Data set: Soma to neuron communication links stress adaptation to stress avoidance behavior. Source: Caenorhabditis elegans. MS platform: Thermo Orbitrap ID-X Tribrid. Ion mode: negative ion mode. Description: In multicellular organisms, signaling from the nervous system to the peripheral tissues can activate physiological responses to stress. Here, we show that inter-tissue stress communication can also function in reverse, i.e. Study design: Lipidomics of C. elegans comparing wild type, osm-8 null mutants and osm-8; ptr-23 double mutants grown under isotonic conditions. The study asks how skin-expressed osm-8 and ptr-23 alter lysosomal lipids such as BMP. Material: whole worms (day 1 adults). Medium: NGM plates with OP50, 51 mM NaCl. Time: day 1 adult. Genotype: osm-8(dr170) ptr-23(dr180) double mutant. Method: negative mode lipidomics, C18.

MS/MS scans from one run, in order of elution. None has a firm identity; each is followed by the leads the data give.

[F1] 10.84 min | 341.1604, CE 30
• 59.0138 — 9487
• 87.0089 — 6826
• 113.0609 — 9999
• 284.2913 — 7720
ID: Ion formula probably C17H25O7-. A better scan would help confirm this. Estimated probability 0.88. The spectrum may be mixed.
Peak assignments: 113.0609 = C6H9O2-; 87.0089 = C3H3O3-; 59.0138 = C2H3O2-

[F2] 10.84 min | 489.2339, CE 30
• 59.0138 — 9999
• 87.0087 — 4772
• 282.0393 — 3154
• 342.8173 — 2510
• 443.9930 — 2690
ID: Ion formula probably C23H37O11-. This ion alone may not settle the call. Estimated probability 0.71. The spectrum may be mixed.
Peak assignments: 87.0087 = C3H3O3-; 59.0138 = C2H3O2-

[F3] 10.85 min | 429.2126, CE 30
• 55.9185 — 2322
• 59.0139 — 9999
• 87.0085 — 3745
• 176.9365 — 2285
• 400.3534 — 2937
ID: Ion formula probably C21H33O9-. Estimated probability 0.72. The spectrum may be mixed.
Peak assignments: 87.0085 = C3H3O3-; 59.0139 = C2H3O2-

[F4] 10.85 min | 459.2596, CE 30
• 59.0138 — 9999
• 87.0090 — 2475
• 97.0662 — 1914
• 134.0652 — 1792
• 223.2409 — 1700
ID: Ion formula probably C23H39O9-. Estimated probability 0.54. The spectrum may be mixed.
Peak assignments: 97.0662 = C6H9O-; 87.0090 = C3H3O3-; 59.0138 = C2H3O2-

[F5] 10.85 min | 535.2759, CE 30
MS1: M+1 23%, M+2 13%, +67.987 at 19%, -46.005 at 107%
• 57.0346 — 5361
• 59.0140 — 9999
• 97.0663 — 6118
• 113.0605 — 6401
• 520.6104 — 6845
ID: Ion formula probably C25H43O12-. This ion alone may not settle the call. Estimated probability 0.77.
Peak assignments: 113.0605 = C6H9O2-; 97.0663 = C6H9O-; 59.0140 = C2H3O2-; 57.0346 = C3H5O-

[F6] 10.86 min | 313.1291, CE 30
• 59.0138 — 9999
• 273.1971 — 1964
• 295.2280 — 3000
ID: Ion formula probably C15H21O7-. Estimated probability 0.54. The spectrum may be mixed.
Peak assignments: 59.0138 = C2H3O2-

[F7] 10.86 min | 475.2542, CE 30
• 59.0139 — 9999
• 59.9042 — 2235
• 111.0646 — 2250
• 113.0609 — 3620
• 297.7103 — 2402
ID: Ion formula probably C23H39O10-. Estimated probability 0.81. The spectrum may be mixed.
Peak assignments: 113.0609 = C6H9O2-; 59.0139 = C2H3O2-

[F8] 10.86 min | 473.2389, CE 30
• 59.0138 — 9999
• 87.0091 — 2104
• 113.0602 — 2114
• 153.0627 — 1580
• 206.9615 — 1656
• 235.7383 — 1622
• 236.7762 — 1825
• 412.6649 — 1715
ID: Ion formula probably C23H37O10-. This ion alone may not settle the call. Estimated probability 0.54. The spectrum may be mixed.
Peak assignments: 113.0602 = C6H9O2-; 87.0091 = C3H3O3-; 59.0138 = C2H3O2-
